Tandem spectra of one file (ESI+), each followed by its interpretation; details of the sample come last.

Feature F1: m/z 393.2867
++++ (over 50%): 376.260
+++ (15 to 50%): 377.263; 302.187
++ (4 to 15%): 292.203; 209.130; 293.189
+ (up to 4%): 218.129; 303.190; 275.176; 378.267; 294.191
Tentatively CC(C)(C)C(=O)Nc1cc(NC(=O)C(C)(C)C)cc(NC(=O)C(C)(C)C)c1 (C21H33N3O3, [M+NH4]+). Likely class: Benzene and substituted derivatives. Eluted at 331 s.
Peak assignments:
  376.260 C21H34N3O3+ loss of NH3
  293.189 C16H25N2O3+
  292.203 C16H26N3O2+
  209.130 C11H17N2O2+
Chance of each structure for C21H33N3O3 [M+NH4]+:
  CC(C)(C)C(=O)Nc1cc(NC(=O)C(C)(C)C)cc(NC(=O)C(C)(C)C)c1 67%
  N-[3,5-bis(2-methylbutanoylamino)phenyl]-2-methylbutanamide, CCC(C)C(=O)Nc1cc(NC(=O)C(C)CC)cc(NC(=O)C(C)CC)c1 5%
  something else 28%

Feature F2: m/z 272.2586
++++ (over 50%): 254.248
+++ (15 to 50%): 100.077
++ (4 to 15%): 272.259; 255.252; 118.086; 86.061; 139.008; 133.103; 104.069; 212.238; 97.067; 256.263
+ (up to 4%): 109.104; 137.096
The ion is C16H34NO2+. This scan alone may not settle the call. Eluted at 322 s.
Peak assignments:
  272.259 precursor
  254.248 C16H32NO+ loss of H2O
  212.238 C14H30N+ loss of C2H4O2
  118.086 C5H12NO2+
  100.077 C5H10NO+
  86.061 C4H8NO+

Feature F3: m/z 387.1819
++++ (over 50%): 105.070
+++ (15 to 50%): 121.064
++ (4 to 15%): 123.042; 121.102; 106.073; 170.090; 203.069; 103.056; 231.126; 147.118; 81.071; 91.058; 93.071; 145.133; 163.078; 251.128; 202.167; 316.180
Tentatively Cc1ccc(C2OC3COC(c4ccc(C)cc4)OC3C(C(O)CO)O2)cc1 (C22H26O6, [M+H]+). This scan alone may not settle the call. Eluted at 316 s.
Peak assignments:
  251.128 C14H19O4+
  147.118 C11H15+
  121.102 C9H13+
  121.064 C8H9O+
  105.070 C8H9+
  93.071 C7H9+
  81.071 C6H9+
Chance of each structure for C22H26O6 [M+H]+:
  Cc1ccc(C2OC3COC(c4ccc(C)cc4)OC3C(C(O)CO)O2)cc1 55%
  Cc1ccccc1C1OC2COC(c3ccccc3C)OC2C(C(O)CO)O1 3%
  something else 42%

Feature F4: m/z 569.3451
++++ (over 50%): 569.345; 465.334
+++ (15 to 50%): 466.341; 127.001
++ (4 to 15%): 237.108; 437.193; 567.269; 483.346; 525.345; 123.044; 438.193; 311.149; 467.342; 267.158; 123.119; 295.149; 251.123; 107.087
Best ion formula, uncertain: C32H50NaO7+. Eluted at 342 s.
Peak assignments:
  569.345 precursor
  483.346 C29H48NaO4+ loss of C3H2O3
  465.334 C29H46NaO3+
  295.149 C23H19+
  267.158 C13H24NaO4+
  127.001 C3H4NaO4+

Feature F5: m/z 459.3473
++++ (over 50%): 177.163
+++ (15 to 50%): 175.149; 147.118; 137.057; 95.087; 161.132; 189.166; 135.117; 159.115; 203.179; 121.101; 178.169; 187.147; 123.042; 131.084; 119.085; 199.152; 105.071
The ion is C29H47O4+. This scan alone may not settle the call. Eluted at 338 s.

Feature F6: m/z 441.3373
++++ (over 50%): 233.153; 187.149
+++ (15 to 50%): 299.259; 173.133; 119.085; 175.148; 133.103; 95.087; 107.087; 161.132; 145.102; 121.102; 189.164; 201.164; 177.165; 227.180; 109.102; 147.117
The ion is C29H45O3+. Eluted at 360 s.
Peak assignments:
  299.259 C18H35O3+
  227.180 C17H23+
  201.164 C15H21+
  189.164 C14H21+
  187.149 C14H19+
  177.165 C13H21+
  173.133 C13H17+
  161.132 C12H17+
  147.117 C11H15+
  145.102 C11H13+
  133.103 C10H13+
  121.102 C9H13+
  119.085 C9H11+
  109.102 C8H13+
  95.087 C7H11+
Chance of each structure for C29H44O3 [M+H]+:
  Akebonic Acid, C=C1CCC2(C(=O)O)CCC3(C)C(=CCC4C5(C)CCC(O)C(C)(C)C5CCC43C)C2C1 12%
  something else 88%

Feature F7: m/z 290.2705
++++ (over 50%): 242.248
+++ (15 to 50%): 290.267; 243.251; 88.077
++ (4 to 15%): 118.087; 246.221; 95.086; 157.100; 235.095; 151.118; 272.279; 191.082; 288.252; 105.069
Best ion formula, uncertain: C16H36NO3+. This scan alone may not settle the call. Eluted at 317 s.
Peak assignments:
  290.267 precursor
  242.248 C15H32NO+ loss of CH4O2
  118.087 C5H12NO2+
  95.086 C7H11+
  88.077 C4H10NO+

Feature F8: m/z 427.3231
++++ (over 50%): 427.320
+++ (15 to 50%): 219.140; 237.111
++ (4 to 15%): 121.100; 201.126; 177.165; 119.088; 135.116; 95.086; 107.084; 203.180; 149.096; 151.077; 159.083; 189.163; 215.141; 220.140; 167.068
Best ion formula, uncertain: C28H43O3+. Eluted at 357 s.

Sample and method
Sample origin: Rhinoceros unicornis
Mass spectrometer: maXis
Study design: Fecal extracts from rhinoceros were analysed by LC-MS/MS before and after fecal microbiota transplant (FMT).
Sample metadata: method: maXis C18 UHPLC positive; extract: methanol; material: feces
Project: SD Zoo - Rhino FMT - Maxis
Tags: Rhino, fecal
Accession: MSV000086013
